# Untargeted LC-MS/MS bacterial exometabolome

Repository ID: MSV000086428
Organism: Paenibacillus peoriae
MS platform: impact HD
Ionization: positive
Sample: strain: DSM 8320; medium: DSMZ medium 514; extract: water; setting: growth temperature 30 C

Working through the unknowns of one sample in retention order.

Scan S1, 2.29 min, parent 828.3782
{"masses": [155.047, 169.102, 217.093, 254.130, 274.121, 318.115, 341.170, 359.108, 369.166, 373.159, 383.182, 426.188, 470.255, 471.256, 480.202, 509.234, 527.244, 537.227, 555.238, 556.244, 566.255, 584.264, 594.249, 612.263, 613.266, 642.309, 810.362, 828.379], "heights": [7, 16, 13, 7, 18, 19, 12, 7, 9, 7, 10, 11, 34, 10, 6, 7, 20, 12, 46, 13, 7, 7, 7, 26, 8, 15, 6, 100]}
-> Precursor loses H2O to 810.362. Small ions: 169.102 C13H13+. No formula scored well. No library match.

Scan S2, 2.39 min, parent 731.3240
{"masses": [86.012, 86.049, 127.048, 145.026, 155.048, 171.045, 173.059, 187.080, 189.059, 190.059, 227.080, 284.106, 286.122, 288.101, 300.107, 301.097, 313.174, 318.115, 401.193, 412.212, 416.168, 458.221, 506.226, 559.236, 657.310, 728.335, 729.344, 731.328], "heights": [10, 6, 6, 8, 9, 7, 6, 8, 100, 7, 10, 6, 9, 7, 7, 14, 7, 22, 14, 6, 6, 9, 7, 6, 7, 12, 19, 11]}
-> Formula candidates: C40H47N2O11+ (score 0.11, explains 85%). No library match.

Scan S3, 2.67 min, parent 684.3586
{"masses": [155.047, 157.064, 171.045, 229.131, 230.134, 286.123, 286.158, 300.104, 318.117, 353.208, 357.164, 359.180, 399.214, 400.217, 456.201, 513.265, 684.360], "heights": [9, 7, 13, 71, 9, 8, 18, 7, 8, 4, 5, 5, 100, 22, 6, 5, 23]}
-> Formula candidates: C32H55NNaO13+ (score 0.09, explains 97%). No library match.

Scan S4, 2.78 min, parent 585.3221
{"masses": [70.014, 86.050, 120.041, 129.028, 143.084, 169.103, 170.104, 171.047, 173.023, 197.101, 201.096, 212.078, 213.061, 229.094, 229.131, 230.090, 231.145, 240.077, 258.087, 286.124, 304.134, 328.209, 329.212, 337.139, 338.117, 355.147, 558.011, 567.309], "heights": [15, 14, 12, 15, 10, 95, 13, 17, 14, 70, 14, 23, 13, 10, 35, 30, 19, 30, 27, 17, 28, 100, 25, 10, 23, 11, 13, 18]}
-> Precursor loses H2O to 567.309. No formula scored well. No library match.

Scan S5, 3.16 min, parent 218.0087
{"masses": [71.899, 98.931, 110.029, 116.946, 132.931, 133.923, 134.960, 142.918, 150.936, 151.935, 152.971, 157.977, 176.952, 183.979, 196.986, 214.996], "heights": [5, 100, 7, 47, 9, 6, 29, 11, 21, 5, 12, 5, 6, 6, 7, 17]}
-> Reads as inorganic or metal-containing ion. (p = 0.80)

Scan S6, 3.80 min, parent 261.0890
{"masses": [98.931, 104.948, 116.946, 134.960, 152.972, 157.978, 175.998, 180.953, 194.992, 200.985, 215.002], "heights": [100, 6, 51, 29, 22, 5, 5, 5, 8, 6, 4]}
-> Reads as inorganic or metal-containing ion. (p = 0.80)

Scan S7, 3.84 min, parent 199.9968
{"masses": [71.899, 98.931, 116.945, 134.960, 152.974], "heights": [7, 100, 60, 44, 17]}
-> Reads as inorganic or metal-containing ion. (p = 0.80)

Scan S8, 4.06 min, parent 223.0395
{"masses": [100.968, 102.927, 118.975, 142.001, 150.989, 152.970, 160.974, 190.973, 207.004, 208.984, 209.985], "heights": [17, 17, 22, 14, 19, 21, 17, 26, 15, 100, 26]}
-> Reads as inorganic or metal-containing ion. A better scan would help confirm this. (p = 0.78)
